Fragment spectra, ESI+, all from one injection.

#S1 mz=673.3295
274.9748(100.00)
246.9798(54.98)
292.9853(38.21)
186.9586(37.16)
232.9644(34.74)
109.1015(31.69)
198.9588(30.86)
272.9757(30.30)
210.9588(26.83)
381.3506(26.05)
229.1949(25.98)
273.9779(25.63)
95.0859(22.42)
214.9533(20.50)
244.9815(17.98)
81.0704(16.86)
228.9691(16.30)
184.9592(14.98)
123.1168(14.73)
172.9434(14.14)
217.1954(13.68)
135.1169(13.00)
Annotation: By mass alone: 135.1169 C10H15+, 123.1168 C9H15+, 109.1015 C8H13+, 95.0859 C7H11+, 81.0704 C6H9+. RT = 2521 s

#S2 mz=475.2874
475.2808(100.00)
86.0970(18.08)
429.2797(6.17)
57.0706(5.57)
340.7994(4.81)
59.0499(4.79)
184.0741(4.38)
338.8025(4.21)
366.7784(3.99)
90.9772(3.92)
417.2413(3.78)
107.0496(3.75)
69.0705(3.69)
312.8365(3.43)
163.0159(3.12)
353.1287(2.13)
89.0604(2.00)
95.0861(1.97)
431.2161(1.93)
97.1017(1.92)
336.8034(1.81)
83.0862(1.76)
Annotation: By mass alone: 107.0496 C7H7O+, 97.1017 C7H13+, 95.0861 C7H11+, 89.0604 C4H9O2+, 86.0970 C5H12N+, 83.0862 C6H11+, 69.0705 C5H9+, 57.0706 C4H9+. RT = 2521 s

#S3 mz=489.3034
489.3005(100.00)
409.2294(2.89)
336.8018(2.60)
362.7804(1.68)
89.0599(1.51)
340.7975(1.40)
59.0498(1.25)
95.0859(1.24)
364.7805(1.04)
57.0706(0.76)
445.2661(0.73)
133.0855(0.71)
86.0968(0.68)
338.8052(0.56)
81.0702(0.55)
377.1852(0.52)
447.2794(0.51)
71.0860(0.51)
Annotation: By mass alone: 95.0859 C7H11+, 89.0599 C4H9O2+, 86.0968 C5H12N+, 81.0702 C6H9+, 71.0860 C5H11+, 59.0498 C3H7O+, 57.0706 C4H9+. RT = 2522 s

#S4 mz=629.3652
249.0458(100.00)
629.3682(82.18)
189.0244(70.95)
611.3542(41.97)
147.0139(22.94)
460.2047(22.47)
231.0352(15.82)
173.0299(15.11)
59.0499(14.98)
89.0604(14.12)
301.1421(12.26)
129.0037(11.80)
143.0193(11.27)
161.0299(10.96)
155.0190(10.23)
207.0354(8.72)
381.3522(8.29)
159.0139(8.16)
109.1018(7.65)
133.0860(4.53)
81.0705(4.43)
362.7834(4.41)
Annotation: By mass alone: 109.1018 C8H13+, 89.0604 C4H9O2+. RT = 2522 s

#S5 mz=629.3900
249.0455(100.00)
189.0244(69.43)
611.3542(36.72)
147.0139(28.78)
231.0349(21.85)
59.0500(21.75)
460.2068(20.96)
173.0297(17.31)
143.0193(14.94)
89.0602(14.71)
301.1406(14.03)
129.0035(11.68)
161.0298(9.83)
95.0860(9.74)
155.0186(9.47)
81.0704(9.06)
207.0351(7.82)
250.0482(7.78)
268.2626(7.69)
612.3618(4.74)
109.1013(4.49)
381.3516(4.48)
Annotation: By mass alone: 95.0860 C7H11+, 89.0602 C4H9O2+, 81.0704 C6H9+. RT = 2523 s

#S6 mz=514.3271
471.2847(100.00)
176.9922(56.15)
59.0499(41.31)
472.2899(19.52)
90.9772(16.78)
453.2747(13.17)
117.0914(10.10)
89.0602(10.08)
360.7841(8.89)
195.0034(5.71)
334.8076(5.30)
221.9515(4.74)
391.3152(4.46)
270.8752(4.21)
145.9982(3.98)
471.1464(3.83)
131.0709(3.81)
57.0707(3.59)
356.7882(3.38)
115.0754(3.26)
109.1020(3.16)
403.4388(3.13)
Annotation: Tentatively the lipid LPE O-20:2 (C25H50NO6P, [M+Na]+). (p = 0.69). RT = 2523 s.
Annotated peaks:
- 59.0499 = C3H7O+
- 117.0914 = C6H13O2+
- 176.9922 = C3H7NaO5P+
- 195.0034 = C3H9NaO6P+
- 453.2747 = C23H43NaO5P+ loss of C2H7NO
- 471.2847 = C23H45NaO6P+ loss of C2H5N

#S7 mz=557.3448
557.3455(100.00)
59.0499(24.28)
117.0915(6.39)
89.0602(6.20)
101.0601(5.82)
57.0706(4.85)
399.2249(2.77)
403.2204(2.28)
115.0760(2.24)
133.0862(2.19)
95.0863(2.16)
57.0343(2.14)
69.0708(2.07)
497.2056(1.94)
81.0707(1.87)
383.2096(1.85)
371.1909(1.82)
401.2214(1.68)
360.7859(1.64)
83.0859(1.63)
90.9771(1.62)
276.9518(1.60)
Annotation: By mass alone: 133.0862 C6H13O3+, 117.0915 C6H13O2+, 115.0760 C6H11O2+, 101.0601 C5H9O2+, 95.0863 C7H11+, 89.0602 C4H9O2+, 83.0859 C6H11+, 81.0707 C6H9+, 59.0499 C3H7O+, 57.0706 C4H9+. RT = 2524 s

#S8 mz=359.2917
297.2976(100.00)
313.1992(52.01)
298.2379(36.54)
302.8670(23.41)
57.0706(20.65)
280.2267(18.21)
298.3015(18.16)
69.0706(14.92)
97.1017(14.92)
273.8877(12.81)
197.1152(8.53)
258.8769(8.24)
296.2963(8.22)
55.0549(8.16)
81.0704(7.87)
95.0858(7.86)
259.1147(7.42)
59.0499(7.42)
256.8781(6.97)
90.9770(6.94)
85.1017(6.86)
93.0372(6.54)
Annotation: Composition C22H40NaO2+; not identified further. This ion alone may not settle the call. RT = 2524 s

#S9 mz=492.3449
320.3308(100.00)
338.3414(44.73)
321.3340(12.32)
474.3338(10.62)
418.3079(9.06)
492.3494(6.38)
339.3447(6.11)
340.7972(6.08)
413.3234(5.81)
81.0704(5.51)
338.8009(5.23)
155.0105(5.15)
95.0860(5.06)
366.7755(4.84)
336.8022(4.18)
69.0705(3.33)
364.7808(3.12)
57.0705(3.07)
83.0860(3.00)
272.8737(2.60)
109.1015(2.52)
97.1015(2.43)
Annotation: Composition C25H51NO6P+; not identified further. RT = 2524 s

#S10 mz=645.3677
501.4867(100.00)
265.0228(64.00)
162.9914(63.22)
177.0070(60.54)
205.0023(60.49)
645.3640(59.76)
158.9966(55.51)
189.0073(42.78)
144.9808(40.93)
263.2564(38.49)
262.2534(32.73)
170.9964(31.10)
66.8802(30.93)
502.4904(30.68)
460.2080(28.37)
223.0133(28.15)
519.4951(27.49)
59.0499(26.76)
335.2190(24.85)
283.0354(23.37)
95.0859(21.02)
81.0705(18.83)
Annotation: By mass alone: 95.0859 C7H11+, 81.0705 C6H9+, 59.0499 C3H7O+. RT = 2526 s

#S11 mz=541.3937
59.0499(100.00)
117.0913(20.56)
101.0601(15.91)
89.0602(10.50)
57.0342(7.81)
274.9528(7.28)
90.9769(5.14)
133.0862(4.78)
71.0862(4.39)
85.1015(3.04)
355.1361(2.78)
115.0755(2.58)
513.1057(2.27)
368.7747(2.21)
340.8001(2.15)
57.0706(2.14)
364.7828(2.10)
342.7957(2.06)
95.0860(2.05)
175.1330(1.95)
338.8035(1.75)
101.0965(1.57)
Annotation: [M+H]+ of C27H56O10; best candidate, uncertain: PPG (9), CC(O)COC(C)COC(C)COC(C)COC(C)COC(C)COC(C)COC(C)COC(C)CO. Class: Organooxygen compounds. (p = 0.62). RT = 2526 s.
Possible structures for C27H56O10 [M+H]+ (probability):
- PPG (9), CC(O)COC(C)COC(C)COC(C)COC(C)COC(C)COC(C)COC(C)COC(C)CO: 0.62
- other: 0.38
Annotated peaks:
- 57.0342 = C3H5O+
- 59.0499 = C3H7O+
- 71.0862 = C5H11+
- 89.0602 = C4H9O2+
- 101.0601 = C5H9O2+
- 117.0913 = C6H13O2+
- 133.0862 = C6H13O3+

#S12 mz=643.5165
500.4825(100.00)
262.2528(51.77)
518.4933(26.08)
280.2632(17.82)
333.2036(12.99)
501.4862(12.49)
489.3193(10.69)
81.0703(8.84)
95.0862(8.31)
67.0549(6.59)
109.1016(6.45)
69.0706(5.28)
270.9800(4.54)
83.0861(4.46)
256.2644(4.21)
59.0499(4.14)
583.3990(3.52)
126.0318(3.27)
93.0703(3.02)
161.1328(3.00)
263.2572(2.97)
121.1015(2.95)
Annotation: [M+H]+ of C36H71N2O5P; a weak lead is CCCCCCCCCC=CCCC=CC(O)C(COP(=O)(O)CCN)NC(=O)CCCCCCCCCCCCCCC or something close to it. (p = 0.52). RT = 2527 s.
Possible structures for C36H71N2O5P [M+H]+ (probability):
- CCCCCCCCCC=CCCC=CC(O)C(COP(=O)(O)CCN)NC(=O)CCCCCCCCCCCCCCC: 0.37
- other: 0.63
Annotated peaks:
- 59.0499 = C3H7O+
- 67.0549 = C5H7+
- 69.0706 = C5H9+
- 81.0703 = C6H9+
- 83.0861 = C6H11+
- 95.0862 = C7H11+
- 109.1016 = C8H13+
- 256.2644 = C16H34NO+
- 262.2528 = C18H32N+
- 280.2632 = C18H34NO+
- 500.4825 = C34H62NO+ loss of C2H10NO4P
- 518.4933 = C34H64NO2+ loss of C2H8NO3P

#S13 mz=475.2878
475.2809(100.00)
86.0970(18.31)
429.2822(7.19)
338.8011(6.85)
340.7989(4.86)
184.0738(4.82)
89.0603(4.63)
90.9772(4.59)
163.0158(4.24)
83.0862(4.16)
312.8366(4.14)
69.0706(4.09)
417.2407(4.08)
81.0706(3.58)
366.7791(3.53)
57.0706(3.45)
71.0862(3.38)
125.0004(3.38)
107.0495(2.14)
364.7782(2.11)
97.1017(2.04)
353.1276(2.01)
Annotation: By mass alone: 107.0495 C7H7O+, 97.1017 C7H13+, 89.0603 C4H9O2+, 86.0970 C5H12N+, 83.0862 C6H11+, 81.0706 C6H9+, 71.0862 C5H11+, 69.0706 C5H9+, 57.0706 C4H9+. RT = 2528 s

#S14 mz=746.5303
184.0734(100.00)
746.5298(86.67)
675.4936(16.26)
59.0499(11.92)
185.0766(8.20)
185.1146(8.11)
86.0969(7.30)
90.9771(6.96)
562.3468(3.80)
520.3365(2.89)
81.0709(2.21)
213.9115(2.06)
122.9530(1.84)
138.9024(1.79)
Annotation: By mass alone: 86.0969 C5H12N+, 59.0499 C3H7O+. RT = 2528 s

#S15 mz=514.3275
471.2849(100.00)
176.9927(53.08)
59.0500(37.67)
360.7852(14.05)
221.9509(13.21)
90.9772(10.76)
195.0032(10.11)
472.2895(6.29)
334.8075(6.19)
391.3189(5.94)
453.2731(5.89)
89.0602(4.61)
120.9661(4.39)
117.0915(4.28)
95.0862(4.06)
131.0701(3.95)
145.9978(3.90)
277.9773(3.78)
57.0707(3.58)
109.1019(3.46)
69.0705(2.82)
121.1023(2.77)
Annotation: Tentatively the lipid LPE O-20:2 (C25H50NO6P, [M+Na]+). (p = 0.70). RT = 2529 s.
Annotated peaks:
- 59.0500 = C3H7O+
- 95.0862 = C7H11+
- 117.0915 = C6H13O2+
- 176.9927 = C3H7NaO5P+
- 195.0032 = C3H9NaO6P+
- 391.3189 = C23H44NaO3+ loss of C2H6NO3P
- 471.2849 = C23H45NaO6P+ loss of C2H5N

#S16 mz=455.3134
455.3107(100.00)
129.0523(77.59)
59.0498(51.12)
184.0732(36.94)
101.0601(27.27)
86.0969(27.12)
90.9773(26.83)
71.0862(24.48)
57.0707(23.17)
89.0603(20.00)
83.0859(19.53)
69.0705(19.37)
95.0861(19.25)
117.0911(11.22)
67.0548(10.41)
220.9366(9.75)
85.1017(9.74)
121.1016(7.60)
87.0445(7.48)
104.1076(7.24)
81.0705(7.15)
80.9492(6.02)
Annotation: By mass alone: 121.1016 C9H13+, 117.0911 C6H13O2+, 104.1076 C5H14NO+, 101.0601 C5H9O2+, 95.0861 C7H11+, 89.0603 C4H9O2+, 87.0445 C4H7O2+, 86.0969 C5H12N+, 85.1017 C6H13+, 83.0859 C6H11+, 81.0705 C6H9+, 71.0862 C5H11+, 69.0705 C5H9+, 67.0548 C5H7+, 59.0498 C3H7O+. RT = 2530 s

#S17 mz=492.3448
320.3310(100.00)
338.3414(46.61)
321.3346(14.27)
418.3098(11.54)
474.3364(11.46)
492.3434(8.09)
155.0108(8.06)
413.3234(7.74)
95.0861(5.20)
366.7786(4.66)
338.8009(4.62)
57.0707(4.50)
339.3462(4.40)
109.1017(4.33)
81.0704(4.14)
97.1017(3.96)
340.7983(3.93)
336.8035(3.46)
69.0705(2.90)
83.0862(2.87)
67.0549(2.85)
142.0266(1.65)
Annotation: Probably LPE O-20:2, C25H50NO6P, as [M+H]+. (p = 0.85). RT = 2530 s.
Annotated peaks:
- 57.0707 = C4H9+
- 81.0704 = C6H9+
- 95.0861 = C7H11+
- 109.1017 = C8H13+
- 155.0108 = C3H8O5P+
- 320.3310 = C22H42N+ loss of C3H9O6P
- 338.3414 = C22H44NO+ loss of C3H7O5P
- 418.3098 = C22H45NO4P+ loss of C3H6O2
- 474.3364 = C25H49NO5P+ loss of H2O
- 492.3434 = precursor

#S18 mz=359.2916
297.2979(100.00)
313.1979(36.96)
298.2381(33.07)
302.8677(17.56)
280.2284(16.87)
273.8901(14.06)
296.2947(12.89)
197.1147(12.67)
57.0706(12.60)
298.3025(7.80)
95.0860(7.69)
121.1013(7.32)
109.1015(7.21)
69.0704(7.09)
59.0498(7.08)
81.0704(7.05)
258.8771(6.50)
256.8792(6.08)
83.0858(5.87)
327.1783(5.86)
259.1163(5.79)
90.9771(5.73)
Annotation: Composition C22H40NaO2+; not identified further. This ion alone may not settle the call. RT = 2531 s

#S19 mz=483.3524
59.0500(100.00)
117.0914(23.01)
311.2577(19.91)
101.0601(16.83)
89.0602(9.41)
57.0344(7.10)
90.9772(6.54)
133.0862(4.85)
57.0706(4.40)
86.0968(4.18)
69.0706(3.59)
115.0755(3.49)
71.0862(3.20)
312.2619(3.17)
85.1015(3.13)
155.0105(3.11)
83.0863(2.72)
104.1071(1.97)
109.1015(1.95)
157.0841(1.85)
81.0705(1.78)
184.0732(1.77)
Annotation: [M+H]+ of C24H50O9; probably PPG (8), CC(O)COC(C)COC(C)COC(C)COC(C)COC(C)COC(C)COC(C)CO or a near isomer. Class: Organooxygen compounds. (p = 0.81). RT = 2531 s.
Possible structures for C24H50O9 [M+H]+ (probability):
- PPG (8), CC(O)COC(C)COC(C)COC(C)COC(C)COC(C)COC(C)COC(C)CO: 0.23
- CC(O)COC(C)COC(C)COC(C)COCC(C)OCC(C)OCC(C)OCC(C)O: 0.13
- other: 0.64
Annotated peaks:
- 57.0344 = C3H5O+
- 57.0706 = C4H9+
- 59.0500 = C3H7O+
- 89.0602 = C4H9O2+
- 101.0601 = C5H9O2+
- 117.0914 = C6H13O2+
- 133.0862 = C6H13O3+

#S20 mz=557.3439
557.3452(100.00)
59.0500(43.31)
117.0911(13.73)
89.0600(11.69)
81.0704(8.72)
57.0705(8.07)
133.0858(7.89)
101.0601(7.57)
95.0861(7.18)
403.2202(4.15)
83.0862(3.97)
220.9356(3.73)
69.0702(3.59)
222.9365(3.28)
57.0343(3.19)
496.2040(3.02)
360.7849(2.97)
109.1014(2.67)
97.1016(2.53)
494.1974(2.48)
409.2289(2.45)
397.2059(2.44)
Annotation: By mass alone: 117.0911 C6H13O2+, 109.1014 C8H13+, 101.0601 C5H9O2+, 97.1016 C7H13+, 95.0861 C7H11+, 89.0600 C4H9O2+, 83.0862 C6H11+, 81.0704 C6H9+, 69.0702 C5H9+, 57.0705 C4H9+, 57.0343 C3H5O+. RT = 2532 s

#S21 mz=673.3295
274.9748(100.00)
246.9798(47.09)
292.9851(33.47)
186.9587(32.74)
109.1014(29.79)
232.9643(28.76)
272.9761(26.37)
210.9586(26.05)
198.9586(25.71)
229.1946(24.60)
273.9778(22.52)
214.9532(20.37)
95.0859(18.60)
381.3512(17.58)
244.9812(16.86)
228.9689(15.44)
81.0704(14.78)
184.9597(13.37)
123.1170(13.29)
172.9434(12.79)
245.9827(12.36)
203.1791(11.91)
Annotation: By mass alone: 123.1170 C9H15+, 109.1014 C8H13+, 95.0859 C7H11+, 81.0704 C6H9+. RT = 2532 s

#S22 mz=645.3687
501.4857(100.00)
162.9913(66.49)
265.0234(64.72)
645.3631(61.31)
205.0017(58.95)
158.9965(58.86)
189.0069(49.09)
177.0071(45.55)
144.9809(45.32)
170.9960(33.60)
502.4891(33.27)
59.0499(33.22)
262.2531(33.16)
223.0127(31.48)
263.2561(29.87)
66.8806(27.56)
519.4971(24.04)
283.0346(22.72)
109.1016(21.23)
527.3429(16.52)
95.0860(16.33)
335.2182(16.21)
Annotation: By mass alone: 109.1016 C8H13+, 95.0860 C7H11+, 59.0499 C3H7O+. RT = 2532 s

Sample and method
Source: Bathymodiolus azoricus
MS platform: Q Exactive
Preparation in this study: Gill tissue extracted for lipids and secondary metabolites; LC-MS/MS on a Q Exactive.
Material: gill tissue
Study: Bathymodiolus comp
Repository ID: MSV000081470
